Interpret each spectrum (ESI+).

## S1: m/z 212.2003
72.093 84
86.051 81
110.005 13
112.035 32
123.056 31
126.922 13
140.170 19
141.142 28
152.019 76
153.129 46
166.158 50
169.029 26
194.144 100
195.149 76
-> Tentative composition C13H26NO+. Much of the strong signal is not assigned to this ion. Eluted at 80.9 min.

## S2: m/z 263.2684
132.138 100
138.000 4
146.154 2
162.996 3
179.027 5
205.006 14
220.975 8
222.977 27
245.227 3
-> Tentative composition C14H35N2O2+. Eluted at 81.0 min.
Fragment ions: 132.138 = C7H18NO+

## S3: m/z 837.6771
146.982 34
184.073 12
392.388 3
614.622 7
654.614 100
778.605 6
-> Probably SM 42:1;O2, C47H95N2O6P, as [M+Na]+. Eluted at 81.0 min.
Fragment ions: 146.982 = C2H5NaO4P+ | 778.605 = C44H86NNaO6P+ (loss of C3H9N)

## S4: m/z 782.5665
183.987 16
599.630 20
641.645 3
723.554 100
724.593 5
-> Probably PC 36:4, C44H80NO8P, as [M+H]+. Eluted at 81.2 min.
Fragment ions: 723.554 = C42H78NO6P+•

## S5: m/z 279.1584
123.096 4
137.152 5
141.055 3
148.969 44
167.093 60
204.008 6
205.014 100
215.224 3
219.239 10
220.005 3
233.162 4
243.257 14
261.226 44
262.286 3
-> Ion formula C16H23O4+; adduct and structure open. This scan alone may not settle the call. Much of the strong signal is not assigned to this ion. Eluted at 81.3 min.

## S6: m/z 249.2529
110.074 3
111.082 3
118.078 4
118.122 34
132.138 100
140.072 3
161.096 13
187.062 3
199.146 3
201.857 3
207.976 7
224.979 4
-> Small ions: 132.138 C7H18NO+, 118.122 C6H16NO+. Eluted at 81.4 min.

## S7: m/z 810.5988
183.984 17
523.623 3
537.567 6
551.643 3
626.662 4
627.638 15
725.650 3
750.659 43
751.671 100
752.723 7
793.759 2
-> Tentative composition C46H85NO8P+. This scan alone may not settle the call. Much of the strong signal is not assigned to this ion. Eluted at 81.4 min.

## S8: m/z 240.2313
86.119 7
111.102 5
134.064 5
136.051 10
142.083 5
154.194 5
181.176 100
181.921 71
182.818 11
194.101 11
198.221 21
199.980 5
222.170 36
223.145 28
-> Tentative composition C15H30NO+. Much of the strong signal is not assigned to this ion. Eluted at 81.5 min.

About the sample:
Organism or sample type: Papio anubis
Mass spectrometer: LTQ Orbitrap Velos (Thermo Scientific)
Study design: Study of how moderate maternal nutrient restriction causing intrauterine growth restriction affects fetal baboon cardiac tissue. Lipidomics of fetal heart tissue was done, with fetuses from control-fed or 70% diet-restricted mothers.
Preparation in this study: Lipid extraction from fetal left ventricle tissue; nanoACQUITY UPLC HSS T3 reverse-phase column, positive ESI, LTQ Orbitrap Velos, m/z 200-2000.
Material: fetal cardiac tissue
Title: MetaboLights MTBLS426 - GNPS Sexual dimorphism in the fetal cardiac response to maternal nutrient restriction.
